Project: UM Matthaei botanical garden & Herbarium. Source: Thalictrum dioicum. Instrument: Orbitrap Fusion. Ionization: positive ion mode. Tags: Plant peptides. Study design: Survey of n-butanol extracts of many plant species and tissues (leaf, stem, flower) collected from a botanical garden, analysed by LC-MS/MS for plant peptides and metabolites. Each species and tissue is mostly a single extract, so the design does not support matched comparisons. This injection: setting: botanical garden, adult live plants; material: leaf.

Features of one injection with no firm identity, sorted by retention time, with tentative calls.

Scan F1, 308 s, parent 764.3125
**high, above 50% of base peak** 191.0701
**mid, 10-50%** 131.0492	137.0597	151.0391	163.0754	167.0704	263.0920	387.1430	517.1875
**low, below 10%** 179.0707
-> Tentatively COc1cc(C2OC(c3cc(OC)c(OC(CO)C(O)c4ccc(OC5OC(CO)C(O)C(O)C5O)c(OC)c4)c(OC)c3)C3COCC23)ccc1O or a related isomer (C37H46O16, [M+NH4]+). Likely class: Lignan glycosides.
Fragment ions: m/z 131.0492 C9H7O+ | m/z 137.0597 C8H9O2+ | m/z 151.0391 C8H7O3+ | m/z 163.0754 C10H11O2+ | m/z 167.0704 C9H11O3+ | m/z 179.0707 C10H11O3+ | m/z 191.0701 C11H11O3+ | m/z 263.0920 C14H15O5+ | m/z 387.1430 C21H23O7+

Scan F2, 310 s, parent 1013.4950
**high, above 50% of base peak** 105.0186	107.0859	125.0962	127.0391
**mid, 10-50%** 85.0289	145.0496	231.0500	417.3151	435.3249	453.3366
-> C50H77O21+; most likely C50H76O21 as [M+H]+. No structure assigned.
Fragment ions: m/z 85.0289 C4H5O2+ | m/z 105.0186 C3H5O4+ | m/z 107.0859 C8H11+ | m/z 125.0962 C8H13O+ | m/z 231.0500 C9H11O7+ | m/z 417.3151 C30H41O+ | m/z 435.3249 C30H43O2+ | m/z 453.3366 C30H45O3+

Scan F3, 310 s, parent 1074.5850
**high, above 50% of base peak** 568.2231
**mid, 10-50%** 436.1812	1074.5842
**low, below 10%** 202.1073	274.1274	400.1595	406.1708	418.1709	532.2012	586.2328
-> Tentative composition C53H88NO21+. Another ion of the same compound would help confirm this. Much of the strong signal is not assigned to this ion.

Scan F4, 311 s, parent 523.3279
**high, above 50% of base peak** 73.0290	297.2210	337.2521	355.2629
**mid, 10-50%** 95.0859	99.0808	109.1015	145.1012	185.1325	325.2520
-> Formula candidates: C30H43N4O4+ (score 0.19, explains 100%). Fragments with one fitting formula: 109.1015 C8H13+, 99.0808 C6H11O+, 95.0859 C7H11+, 73.0290 C3H5O2+.

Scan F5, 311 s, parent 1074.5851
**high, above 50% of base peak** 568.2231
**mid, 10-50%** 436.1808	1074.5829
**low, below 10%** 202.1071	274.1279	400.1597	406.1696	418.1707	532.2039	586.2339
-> Tentative composition C53H88NO21+. Another ion of the same compound would help confirm this. Much of the strong signal is not assigned to this ion.

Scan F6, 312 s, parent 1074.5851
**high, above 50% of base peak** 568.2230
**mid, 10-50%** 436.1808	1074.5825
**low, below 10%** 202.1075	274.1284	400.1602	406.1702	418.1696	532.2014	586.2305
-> Tentative composition C53H88NO21+. Another ion of the same compound would help confirm this. Much of the strong signal is not assigned to this ion.

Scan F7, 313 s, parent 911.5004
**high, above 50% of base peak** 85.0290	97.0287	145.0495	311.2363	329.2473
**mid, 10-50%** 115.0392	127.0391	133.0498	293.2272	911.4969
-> Tentative composition C47H75O17+. Likely class: Prenol lipids.
Fragment ions: m/z 85.0290 C4H5O2+ | m/z 97.0287 C5H5O2+ | m/z 115.0392 C5H7O3+ | m/z 133.0498 C5H9O4+ | m/z 293.2272 C22H29+ | m/z 311.2363 C22H31O+ | m/z 329.2473 C22H33O2+ | m/z 911.4969 C47H75O17+ precursor

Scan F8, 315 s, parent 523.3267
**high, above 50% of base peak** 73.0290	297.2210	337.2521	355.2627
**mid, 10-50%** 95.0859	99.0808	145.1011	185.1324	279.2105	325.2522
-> Fragments with one fitting formula: 99.0808 C6H11O+, 95.0859 C7H11+, 73.0290 C3H5O2+.

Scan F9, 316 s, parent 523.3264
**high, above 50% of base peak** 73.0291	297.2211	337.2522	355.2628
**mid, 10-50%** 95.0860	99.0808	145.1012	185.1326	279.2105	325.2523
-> Fragments with one fitting formula: 99.0808 C6H11O+, 95.0860 C7H11+, 73.0291 C3H5O2+.

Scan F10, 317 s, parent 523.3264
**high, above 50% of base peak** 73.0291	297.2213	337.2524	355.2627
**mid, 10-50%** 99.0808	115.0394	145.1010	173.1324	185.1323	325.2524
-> Fragments with one fitting formula: 115.0394 C5H7O3+, 99.0808 C6H11O+, 73.0291 C3H5O2+.

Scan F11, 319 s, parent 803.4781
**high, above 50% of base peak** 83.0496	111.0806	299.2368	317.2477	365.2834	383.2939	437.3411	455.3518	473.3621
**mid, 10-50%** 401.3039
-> C41H71O15+; most likely C41H70O15 as [M+H]+. No structure assigned.
Fragment ions: m/z 83.0496 C5H7O+ | m/z 111.0806 C7H11O+ | m/z 299.2368 C21H31O+ | m/z 317.2477 C21H33O2+ | m/z 365.2834 C26H37O+ | m/z 383.2939 C26H39O2+ | m/z 401.3039 C26H41O3+ | m/z 437.3411 C30H45O2+ | m/z 455.3518 C30H47O3+ | m/z 473.3621 C30H49O4+

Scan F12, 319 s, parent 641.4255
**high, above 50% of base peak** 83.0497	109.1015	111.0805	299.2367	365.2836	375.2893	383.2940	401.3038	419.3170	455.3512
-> Composition C35H61O10+; not identified further.
Fragment ions: m/z 83.0497 C5H7O+ | m/z 109.1015 C8H13+ | m/z 111.0805 C7H11O+ | m/z 299.2367 C21H31O+ | m/z 375.2893 C24H39O3+ | m/z 401.3038 C26H41O3+ | m/z 419.3170 C26H43O4+

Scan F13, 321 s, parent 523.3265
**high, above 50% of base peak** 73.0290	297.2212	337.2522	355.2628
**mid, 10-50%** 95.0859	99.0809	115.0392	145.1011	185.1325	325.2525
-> Fragments with one fitting formula: 115.0392 C5H7O3+, 99.0809 C6H11O+, 95.0859 C7H11+, 73.0290 C3H5O2+.

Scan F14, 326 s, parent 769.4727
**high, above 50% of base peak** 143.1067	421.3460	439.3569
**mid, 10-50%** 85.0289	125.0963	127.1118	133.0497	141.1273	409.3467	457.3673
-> C41H69O13+; most likely C41H68O13 as [M+H]+. No structure assigned.
Fragment ions: m/z 85.0289 C4H5O2+ | m/z 125.0963 C8H13O+ | m/z 127.1118 C8H15O+ | m/z 133.0497 C5H9O4+ | m/z 141.1273 C9H17O+ | m/z 143.1067 C8H15O2+ | m/z 409.3467 C29H45O+ | m/z 421.3460 C30H45O+ | m/z 439.3569 C30H47O2+ | m/z 457.3673 C30H49O3+

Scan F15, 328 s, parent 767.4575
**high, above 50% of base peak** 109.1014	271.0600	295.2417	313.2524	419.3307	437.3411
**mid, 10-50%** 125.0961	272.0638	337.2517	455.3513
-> C41H67O13+; most likely C41H66O13 as [M+H]+. No structure assigned. Likely class: Prenol lipids.
Structure candidates for C41H66O13 [M+H]+, most likely first: CC(C)=CC1CC(C)(O)C2C3CCC4C5(C)CCC(OC6OCC(O)C(O)C6OC6OC(CO)C(O)C(O)C6O)C(C)(C)C5CCC4(C)C34COC2(C4)O1 (in silico), p=13% | Bacopaside IV, CC(C)=CC1CC(C)(O)C2C3CCC4C5(C)CCC(OC6OCC(O)C(OC7OC(CO)C(O)C(O)C7O)C6O)C(C)(C)C5CCC4(C)C34COC2(C4)O1, p=6% | CC(C)=CC1CC(C)(O)C2C3CCC4C5(C)CCC(OC6OC(CO)C(O)C(OC7OC(CO)C(O)C7O)C6O)C(C)(C)C5CCC4(C)C34COC2(C4)O1, p=4% | Bacopaside V, CC(C)=CC1COC23CC4(CO2)C(CCC2C5(C)CCC(OC6OCC(O)C(OC7OC(CO)C(O)C(O)C7O)C6O)C(C)(C)C5CCC24C)C3C1(C)O, p=3% | none of these, p=74%
Fragment ions: m/z 109.1014 C8H13+ | m/z 125.0961 C8H13O+ | m/z 271.0600 C15H11O5+ | m/z 295.2417 C22H31+ | m/z 313.2524 C22H33O+ | m/z 337.2517 C24H33O+ | m/z 419.3307 C30H43O+ | m/z 437.3411 C30H45O2+ | m/z 455.3513 C30H47O3+

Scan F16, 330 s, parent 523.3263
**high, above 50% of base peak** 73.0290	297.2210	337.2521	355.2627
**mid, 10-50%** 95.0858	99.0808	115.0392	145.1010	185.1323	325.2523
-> Tentative composition C29H47O8+. A better scan would help confirm this.
Fragment ions: m/z 73.0290 C3H5O2+ | m/z 95.0858 C7H11+ | m/z 99.0808 C6H11O+ | m/z 115.0392 C5H7O3+ | m/z 185.1323 C14H17+ | m/z 297.2210 C21H29O+ | m/z 325.2523 C23H33O+ | m/z 355.2627 C24H35O2+

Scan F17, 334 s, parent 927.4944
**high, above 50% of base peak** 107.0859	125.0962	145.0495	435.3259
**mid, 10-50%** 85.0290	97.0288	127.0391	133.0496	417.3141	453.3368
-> C47H75O18+; most likely C47H74O18 as [M+H]+. No structure assigned.
Fragment ions: m/z 85.0290 C4H5O2+ | m/z 97.0288 C5H5O2+ | m/z 107.0859 C8H11+ | m/z 125.0962 C8H13O+ | m/z 133.0496 C5H9O4+ | m/z 417.3141 C30H41O+ | m/z 435.3259 C30H43O2+ | m/z 453.3368 C30H45O3+

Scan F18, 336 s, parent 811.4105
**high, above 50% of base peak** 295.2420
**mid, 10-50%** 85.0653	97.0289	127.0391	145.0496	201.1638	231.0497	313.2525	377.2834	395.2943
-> C41H63O16+; most likely C41H62O16 as [M+H]+. No structure assigned.
Fragment ions: m/z 85.0653 C5H9O+ | m/z 97.0289 C5H5O2+ | m/z 231.0497 C9H11O7+ | m/z 295.2420 C22H31+ | m/z 313.2525 C22H33O+ | m/z 377.2834 C27H37O+ | m/z 395.2943 C27H39O2+

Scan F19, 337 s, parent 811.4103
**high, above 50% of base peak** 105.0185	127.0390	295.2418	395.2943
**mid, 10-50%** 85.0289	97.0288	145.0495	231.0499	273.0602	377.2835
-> Tentative composition C41H63O16+.
Fragment ions: m/z 85.0289 C4H5O2+ | m/z 97.0288 C5H5O2+ | m/z 105.0185 C3H5O4+ | m/z 231.0499 C9H11O7+ | m/z 273.0602 C11H13O8+ | m/z 295.2418 C22H31+ | m/z 377.2835 C27H37O+ | m/z 395.2943 C27H39O2+

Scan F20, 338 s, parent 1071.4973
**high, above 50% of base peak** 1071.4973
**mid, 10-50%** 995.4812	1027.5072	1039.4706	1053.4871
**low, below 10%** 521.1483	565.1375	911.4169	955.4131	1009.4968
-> Tentative composition C50H80NaO23+. Likely class: Steroids and steroid derivatives.
Fragment ions: m/z 955.4131 C44H68NaO21+ | m/z 1009.4968 C49H78NaO20+ loss of CH2O3 | m/z 1027.5072 C49H80NaO21+ loss of CO2 | m/z 1039.4706 C49H76NaO22+ loss of CH4O | m/z 1053.4871 C50H78NaO22+ loss of H2O | m/z 1071.4973 C50H80NaO23+ precursor

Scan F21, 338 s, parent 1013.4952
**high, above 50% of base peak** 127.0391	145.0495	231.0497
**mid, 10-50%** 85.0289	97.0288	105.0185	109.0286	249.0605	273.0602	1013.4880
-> C50H77O21+; most likely C50H76O21 as [M+H]+. No structure assigned.
Fragment ions: m/z 85.0289 C4H5O2+ | m/z 97.0288 C5H5O2+ | m/z 105.0185 C3H5O4+ | m/z 109.0286 C6H5O2+ | m/z 231.0497 C9H11O7+ | m/z 249.0605 C9H13O8+ | m/z 273.0602 C11H13O8+ | m/z 1013.4880 C50H77O21+ precursor

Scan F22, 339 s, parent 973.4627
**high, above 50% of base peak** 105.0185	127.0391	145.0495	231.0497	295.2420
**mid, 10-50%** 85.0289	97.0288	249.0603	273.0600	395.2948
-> C47H73O21+; most likely C47H72O21 as [M+H]+. No structure assigned. Likely class: Steroids and steroid derivatives.
Fragment ions: m/z 85.0289 C4H5O2+ | m/z 97.0288 C5H5O2+ | m/z 105.0185 C3H5O4+ | m/z 231.0497 C9H11O7+ | m/z 249.0603 C9H13O8+ | m/z 273.0600 C11H13O8+ | m/z 295.2420 C22H31+ | m/z 395.2948 C27H39O2+

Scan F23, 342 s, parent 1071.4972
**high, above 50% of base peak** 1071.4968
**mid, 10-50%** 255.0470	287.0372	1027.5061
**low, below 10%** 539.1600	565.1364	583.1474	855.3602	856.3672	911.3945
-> Tentative composition C50H80NaO23+.
Fragment ions: m/z 255.0470 C9H12NaO7+ | m/z 287.0372 C9H12NaO9+ | m/z 855.3602 C39H60NaO19+ | m/z 856.3672 C39H61NaO19+• | m/z 1027.5061 C49H80NaO21+ loss of CO2 | m/z 1071.4968 C50H80NaO23+ precursor

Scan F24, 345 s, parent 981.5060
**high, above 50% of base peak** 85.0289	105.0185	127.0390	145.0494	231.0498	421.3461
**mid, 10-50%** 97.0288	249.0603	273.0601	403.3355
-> Tentative composition C50H77O19+.
Fragment ions: m/z 85.0289 C4H5O2+ | m/z 97.0288 C5H5O2+ | m/z 105.0185 C3H5O4+ | m/z 231.0498 C9H11O7+ | m/z 249.0603 C9H13O8+ | m/z 273.0601 C11H13O8+ | m/z 403.3355 C30H43+ | m/z 421.3461 C30H45O+

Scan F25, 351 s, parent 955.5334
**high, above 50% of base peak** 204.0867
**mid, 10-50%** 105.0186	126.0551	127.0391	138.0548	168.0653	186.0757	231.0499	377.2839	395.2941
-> Fragments with one fitting formula: 138.0548 C7H8NO2+, 126.0551 C6H8NO2+, 105.0186 C3H5O4+.

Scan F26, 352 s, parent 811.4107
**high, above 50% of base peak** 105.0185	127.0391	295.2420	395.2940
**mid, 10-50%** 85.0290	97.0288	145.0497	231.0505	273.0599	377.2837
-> C41H63O16+; most likely C41H62O16 as [M+H]+. No structure assigned.
Fragment ions: m/z 85.0290 C4H5O2+ | m/z 97.0288 C5H5O2+ | m/z 105.0185 C3H5O4+ | m/z 231.0505 C9H11O7+ | m/z 273.0599 C11H13O8+ | m/z 295.2420 C22H31+ | m/z 377.2837 C27H37O+ | m/z 395.2940 C27H39O2+

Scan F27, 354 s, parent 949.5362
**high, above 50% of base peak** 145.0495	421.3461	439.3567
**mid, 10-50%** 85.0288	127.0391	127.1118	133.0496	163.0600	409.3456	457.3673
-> Tentatively CC(CCC(O)C(C)(C)O)C1C(O)CC2(C)C3CC(OC4OC(CO)C(O)C(O)C4O)C4C(C)(C)C(OC5OCC(O)C(O)C5OC5OC(CO)C(O)C(O)C5O)CCC45CC35CCC12C or a related isomer (C47H80O19, [M+H]+). Likely class: Steroids and steroid derivatives.
Fragment ions: m/z 85.0288 C4H5O2+ | m/z 127.1118 C8H15O+ | m/z 133.0496 C5H9O4+ | m/z 163.0600 C6H11O5+ | m/z 409.3456 C29H45O+ | m/z 421.3461 C30H45O+ | m/z 439.3567 C30H47O2+ | m/z 457.3673 C30H49O3+

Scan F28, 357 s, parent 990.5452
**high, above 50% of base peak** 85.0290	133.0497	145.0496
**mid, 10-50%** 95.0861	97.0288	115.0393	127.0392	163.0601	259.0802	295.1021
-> Fragments with one fitting formula: 133.0497 C5H9O4+, 115.0393 C5H7O3+, 97.0288 C5H5O2+, 95.0861 C7H11+, 85.0290 C4H5O2+.

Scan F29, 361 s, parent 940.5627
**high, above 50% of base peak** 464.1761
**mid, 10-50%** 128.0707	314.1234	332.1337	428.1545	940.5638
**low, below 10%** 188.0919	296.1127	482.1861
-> Tentative composition C49H82NO16+.
Fragment ions: m/z 128.0707 C6H10NO2+ | m/z 188.0919 C8H14NO4+ | m/z 296.1127 C14H18NO6+ | m/z 314.1234 C14H20NO7+ | m/z 332.1337 C14H22NO8+ | m/z 428.1545 C19H26NO10+ | m/z 464.1761 C19H30NO12+ | m/z 482.1861 C19H32NO13+ | m/z 940.5638 C49H82NO16+ precursor

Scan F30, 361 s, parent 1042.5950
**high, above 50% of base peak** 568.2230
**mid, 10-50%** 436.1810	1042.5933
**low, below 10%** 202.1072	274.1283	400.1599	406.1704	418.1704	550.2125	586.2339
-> C53H88NO19+; most likely C53H87NO19 as [M+H]+. No structure assigned. Much of the strong signal is not assigned to this ion.

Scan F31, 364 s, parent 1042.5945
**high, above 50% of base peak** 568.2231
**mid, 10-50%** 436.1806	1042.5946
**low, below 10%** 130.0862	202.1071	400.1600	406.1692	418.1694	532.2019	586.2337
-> C53H88NO19+; most likely C53H87NO19 as [M+H]+. No structure assigned. Much of the strong signal is not assigned to this ion.

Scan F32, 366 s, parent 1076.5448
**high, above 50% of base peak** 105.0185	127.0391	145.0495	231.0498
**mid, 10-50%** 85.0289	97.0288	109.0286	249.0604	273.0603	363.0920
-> Fragments with one fitting formula: 109.0286 C6H5O2+, 105.0185 C3H5O4+, 97.0288 C5H5O2+, 85.0289 C4H5O2+.

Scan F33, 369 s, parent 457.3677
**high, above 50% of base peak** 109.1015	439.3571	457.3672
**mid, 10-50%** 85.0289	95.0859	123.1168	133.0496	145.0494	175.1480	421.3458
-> Mass differences fit H2O to 439.3571, 2 H2O to 421.3458. Fragments with one fitting formula: 133.0496 C5H9O4+, 123.1168 C9H15+, 109.1015 C8H13+, 95.0859 C7H11+, 85.0289 C4H5O2+.

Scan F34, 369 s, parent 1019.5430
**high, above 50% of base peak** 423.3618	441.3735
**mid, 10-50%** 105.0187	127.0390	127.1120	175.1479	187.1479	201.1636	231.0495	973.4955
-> C50H83O21+; most likely C50H82O21 as [M+H]+. No structure assigned. Likely class: Steroids and steroid derivatives.
Fragment ions: m/z 105.0187 C3H5O4+ | m/z 127.1120 C8H15O+ | m/z 231.0495 C9H11O7+ | m/z 423.3618 C30H47O+ | m/z 441.3735 C30H49O2+
